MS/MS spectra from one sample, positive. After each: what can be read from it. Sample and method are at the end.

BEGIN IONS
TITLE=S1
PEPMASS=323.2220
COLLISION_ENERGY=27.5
55.019 55 C3H3O+
55.055 277 C4H7+
62.061 351
63.064 56
67.055 208 C5H7+
69.034 51 C4H5O+
69.071 157 C5H9+
79.055 178 C6H7+
81.071 206 C6H9+
83.086 120 C6H11+
91.055 124 C7H7+
93.071 153 C7H9+
95.050 54 C6H7O+
95.086 105 C7H11+
97.102 221 C7H13+
105.070 109 C8H9+
107.086 161 C8H11+
109.102 76 C8H13+
117.070 60 C9H9+
119.086 87 C9H11+
125.096 245 C8H13O+
131.086 52 C10H11+
135.081 52 C9H11O+
203.128 80 C10H19O4+
223.133 84 C13H19O3+
273.185 102 C18H25O2+
291.196 999 C18H27O3+
305.211 246
END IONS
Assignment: Tentatively the lipid FA 18:4;O2 methyl ester (C19H30O4, [M+H]+).

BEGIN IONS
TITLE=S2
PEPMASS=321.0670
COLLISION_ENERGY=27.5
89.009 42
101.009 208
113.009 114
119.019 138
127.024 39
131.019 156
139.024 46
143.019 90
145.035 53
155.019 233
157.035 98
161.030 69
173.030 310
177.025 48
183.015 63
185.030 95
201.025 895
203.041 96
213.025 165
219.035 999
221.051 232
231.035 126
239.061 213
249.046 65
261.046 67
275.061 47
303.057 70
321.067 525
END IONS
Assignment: Ranked ion formulas (unconfirmed): C16H14N2NaO2S+, score 0.08. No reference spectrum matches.

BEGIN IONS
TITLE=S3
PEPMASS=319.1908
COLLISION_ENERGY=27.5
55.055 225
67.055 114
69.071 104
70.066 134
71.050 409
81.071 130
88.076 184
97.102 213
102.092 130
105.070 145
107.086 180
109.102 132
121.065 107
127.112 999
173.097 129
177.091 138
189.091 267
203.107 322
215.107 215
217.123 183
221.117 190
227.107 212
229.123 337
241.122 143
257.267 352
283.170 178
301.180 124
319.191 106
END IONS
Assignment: Neutral losses: H2O to 301.180, 2 H2O to 283.170. By mass alone: 127.112 C8H15O+, 121.065 C8H9O+, 109.102 C8H13+, 107.086 C8H11+, 105.070 C8H9+, 102.092 C5H12NO+, 97.102 C7H13+, 88.076 C4H10NO+, 81.071 C6H9+, 70.066 C4H8N+, 69.071 C5H9+. Formula: undetermined. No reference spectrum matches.

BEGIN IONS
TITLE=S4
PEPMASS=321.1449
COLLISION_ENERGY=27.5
67.055 89 C5H7+
94.066 104 C6H8N+
108.081 84 C7H10N+
122.060 92 C7H8NO+
136.076 73 C8H10NO+
138.055 261 C7H8NO2+
148.076 74 C9H10NO+
156.066 80 C7H10NO3+
166.087 97 C9H12NO2+
196.099 132 C13H12N2+•
206.084 270 C14H10N2+•
211.123 148 C14H15N2+
215.095 73
221.107 127 C15H13N2+
223.087 102 C14H11N2O+
224.095 110 C14H12N2O+•
227.081 73
238.111 108 C15H14N2O+•
239.118 319 C15H15N2O+
257.128 137 C15H17N2O2+
258.113 84 C15H16NO3+
267.113 623 C16H15N2O2+
275.140 75 C15H19N2O3+
276.123 127 C15H18NO4+
285.124 999 C16H17N2O3+
303.134 569 C16H19N2O4+
304.117 78
321.145 274 precursor
END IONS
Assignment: [M+H]+ of C16H20N2O5; a weak lead is Cc1ncc(CO)c(Cc2nc(C)c(O)c(CO)c2CO)c1O or something close to it.
Structure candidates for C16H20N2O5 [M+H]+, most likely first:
Cc1ncc(CO)c(Cc2nc(C)c(O)c(CO)c2CO)c1O (0.32)
Cc1ncc(CO)c(CO)c1Oc1c(C)ncc(CO)c1CO (0.05)
Cc1ncc(Cc2nc(C)c(O)c(CO)c2CO)c(CO)c1O (0.04)
none of these (0.59)

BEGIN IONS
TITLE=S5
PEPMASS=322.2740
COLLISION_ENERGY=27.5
55.055 38
57.071 21
62.061 999 C2H8NO+
67.055 183 C5H7+
69.071 30
79.055 126 C6H7+
81.071 192 C6H9+
83.086 25
91.055 59 C7H7+
93.071 150 C7H9+
95.086 172 C7H11+
105.070 37
107.086 79 C8H11+
109.102 50 C8H13+
119.086 24
121.101 73 C9H13+
123.117 26
131.086 32
135.117 36
140.038 33
145.102 27
149.133 22
177.165 25
243.211 47 C18H27+
261.221 65 C18H29O+
304.265 21
305.249 25
322.274 180 precursor
END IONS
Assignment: Tentatively the lipid NAE 18:3 (C20H35NO2, [M+H]+).

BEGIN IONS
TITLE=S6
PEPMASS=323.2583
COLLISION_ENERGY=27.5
53.040 8 C4H5+
55.055 32 C4H7+
57.071 26 C4H9+
67.055 32 C5H7+
68.998 37 C3HO2+
69.071 28 C5H9+
71.086 9 C5H11+
79.055 10 C6H7+
81.034 13 C5H5O+
81.071 29 C6H9+
83.086 10 C6H11+
87.008 23 C3H3O3+
93.070 10 C7H9+
95.050 8 C6H7O+
95.086 20 C7H11+
107.086 9 C8H11+
111.008 27 C5H3O3+
113.024 9 C5H5O3+
126.031 28 C6H6O3+•
127.039 16 C6H7O3+
139.039 15 C7H7O3+
183.102 9 C10H15O3+
197.117 12 C11H17O3+
211.133 14 C12H19O3+
225.149 14 C13H21O3+
239.164 10 C14H23O3+
253.181 10 C15H25O3+
323.258 999 precursor
END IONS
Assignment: [M+H]+ of C20H34O3; a weak lead is 4-hydroxy-6-pentadecylpyran-2-one, CCCCCCCCCCCCCCCc1cc(O)cc(=O)o1 or something close to it. Likely class: Pyrans.
Structure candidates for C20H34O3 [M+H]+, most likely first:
4-hydroxy-6-pentadecylpyran-2-one, CCCCCCCCCCCCCCCc1cc(O)cc(=O)o1 (0.35)
none of these (0.65)

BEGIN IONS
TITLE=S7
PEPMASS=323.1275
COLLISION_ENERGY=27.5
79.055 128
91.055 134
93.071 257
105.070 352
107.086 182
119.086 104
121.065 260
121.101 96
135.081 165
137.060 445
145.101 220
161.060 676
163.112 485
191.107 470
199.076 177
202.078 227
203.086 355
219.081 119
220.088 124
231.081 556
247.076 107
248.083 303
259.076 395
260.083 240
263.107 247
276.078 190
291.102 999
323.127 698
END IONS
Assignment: Neutral losses: CH4O to 291.102, C2H4O2 to 263.107. Ranked ion formulas (unconfirmed): C20H19O4+, score 0.87; C12H23N2O6S+, score 0.11. If C20H19O4+: fragment formulas: 291.102 C19H15O3+, 263.107 C18H15O2+, 259.076 C18H11O2+, 247.076 C17H11O2+, 231.081 C17H11O+, 219.081 C16H11O+, 203.086 C16H11+, 199.076 C13H11O2+, 191.107 C12H15O2+, 161.060 C10H9O2+, 145.101 C11H13+, 137.060 C8H9O2+, 135.081 C9H11O+, 121.101 C9H13+, 121.065 C8H9O+, 119.086 C9H11+, 107.086 C8H11+, 105.070 C8H9+, 93.071 C7H9+, 91.055 C7H7+, 79.055 C6H7+. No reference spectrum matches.

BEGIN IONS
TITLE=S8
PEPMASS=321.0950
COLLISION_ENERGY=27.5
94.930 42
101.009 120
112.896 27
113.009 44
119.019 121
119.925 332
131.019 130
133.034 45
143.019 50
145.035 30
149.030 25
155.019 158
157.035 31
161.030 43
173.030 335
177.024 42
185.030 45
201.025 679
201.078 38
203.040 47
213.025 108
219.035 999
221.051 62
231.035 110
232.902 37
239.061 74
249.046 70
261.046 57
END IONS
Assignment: Ranked ion formulas (unconfirmed): C9H22O10P+, score 0.33. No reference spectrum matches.

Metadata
Organism listed for the study: Helianthus annuus
Mass spectrometer: Q Exactive
Dataset: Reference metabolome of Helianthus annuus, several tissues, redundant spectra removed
